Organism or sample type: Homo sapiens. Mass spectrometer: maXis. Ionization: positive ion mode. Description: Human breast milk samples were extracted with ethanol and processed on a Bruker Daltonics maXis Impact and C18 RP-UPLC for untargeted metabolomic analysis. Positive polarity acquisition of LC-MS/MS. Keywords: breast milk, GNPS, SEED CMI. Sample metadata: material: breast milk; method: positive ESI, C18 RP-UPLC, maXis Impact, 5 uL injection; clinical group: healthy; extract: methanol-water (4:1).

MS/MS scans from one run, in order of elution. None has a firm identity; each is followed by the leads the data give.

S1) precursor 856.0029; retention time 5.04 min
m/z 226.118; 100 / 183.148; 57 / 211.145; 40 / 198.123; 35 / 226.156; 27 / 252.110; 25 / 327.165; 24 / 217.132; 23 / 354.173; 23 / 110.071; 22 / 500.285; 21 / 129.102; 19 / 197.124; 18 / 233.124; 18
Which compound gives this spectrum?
Low-mass fragments fit 129.102 C6H13N2O+. No formula scored well. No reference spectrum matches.

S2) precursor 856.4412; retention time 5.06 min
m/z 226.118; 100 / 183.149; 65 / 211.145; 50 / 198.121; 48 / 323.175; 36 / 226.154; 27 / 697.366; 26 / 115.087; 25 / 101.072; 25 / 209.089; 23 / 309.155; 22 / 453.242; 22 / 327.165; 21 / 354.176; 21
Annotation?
Low-mass fragments fit 115.087 C5H11N2O+. No formula scored well. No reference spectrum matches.

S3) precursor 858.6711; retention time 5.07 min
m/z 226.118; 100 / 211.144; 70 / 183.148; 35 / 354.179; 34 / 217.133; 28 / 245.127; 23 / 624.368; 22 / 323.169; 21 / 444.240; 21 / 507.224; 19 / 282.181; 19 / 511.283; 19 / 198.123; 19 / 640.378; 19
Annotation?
No formula scored well. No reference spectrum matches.

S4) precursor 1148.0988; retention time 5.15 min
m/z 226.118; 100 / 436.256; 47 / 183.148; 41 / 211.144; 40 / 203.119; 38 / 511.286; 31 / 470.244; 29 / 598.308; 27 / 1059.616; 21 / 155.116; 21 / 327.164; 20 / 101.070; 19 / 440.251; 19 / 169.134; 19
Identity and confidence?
Low-mass fragments fit 169.134 C9H17N2O+, 101.070 C4H9N2O+. No formula scored well. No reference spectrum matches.

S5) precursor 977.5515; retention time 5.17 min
m/z 183.149; 100 C10H19N2O+ / 226.116; 71 / 211.145; 65 / 203.120; 58 C9H19N2OS+ / 624.372; 42 / 436.262; 41 / 197.128; 39 / 155.117; 35 C8H15N2O+ / 327.163; 32 / 115.086; 27 C5H11N2O+ / 511.288; 26 / 354.180; 25 / 453.240; 25 / 169.130; 24
What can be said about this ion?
Best ion formula, uncertain: C51H77N8O9S+.
Chance of each structure for C51H76N8O9S [M+H]+: CCC(C)C1N=C(O)C(Cc2ccccc2)N=C(O)C(CC(C)C)N=C(O)C2CCCN2C(=O)C(Cc2ccccc2)N=C(O)C(C(C)C)N=C(O)C(CC(C)C)N=C(O)C(CC[S+](C)[O-])N=C1O 23%; Cyclolinopeptide E, CCC(C)C1NC(=O)C(Cc2ccccc2)NC(=O)C(C(C)CC)NC(=O)C2CCCN2C(=O)C(Cc2ccccc2)NC(=O)C(C(C)C)NC(=O)C(C(C)CC)NC(=O)C(CC[S+](C)[O-])NC1=O 4%; none of these 73%

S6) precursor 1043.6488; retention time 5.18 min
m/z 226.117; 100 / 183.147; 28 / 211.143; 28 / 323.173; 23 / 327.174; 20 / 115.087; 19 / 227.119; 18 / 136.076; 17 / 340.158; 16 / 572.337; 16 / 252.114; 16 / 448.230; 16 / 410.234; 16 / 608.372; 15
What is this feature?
No formula scored well. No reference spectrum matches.

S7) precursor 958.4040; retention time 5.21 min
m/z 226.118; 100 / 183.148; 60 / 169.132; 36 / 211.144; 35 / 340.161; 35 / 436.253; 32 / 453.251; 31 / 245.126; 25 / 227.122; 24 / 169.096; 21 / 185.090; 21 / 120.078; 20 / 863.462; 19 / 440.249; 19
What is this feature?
No formula scored well. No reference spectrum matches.

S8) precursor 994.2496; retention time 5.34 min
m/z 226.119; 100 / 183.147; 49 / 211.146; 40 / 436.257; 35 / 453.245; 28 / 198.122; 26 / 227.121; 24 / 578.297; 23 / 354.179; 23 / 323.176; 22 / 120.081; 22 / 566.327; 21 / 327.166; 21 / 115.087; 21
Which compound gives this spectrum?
Low-mass fragments fit 115.087 C5H11N2O+. No formula scored well. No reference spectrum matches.

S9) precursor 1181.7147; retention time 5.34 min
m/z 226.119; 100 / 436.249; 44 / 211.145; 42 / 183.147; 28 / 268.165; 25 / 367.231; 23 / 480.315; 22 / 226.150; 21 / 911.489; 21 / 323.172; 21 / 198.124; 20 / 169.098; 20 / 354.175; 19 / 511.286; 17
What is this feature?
No formula scored well. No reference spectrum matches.
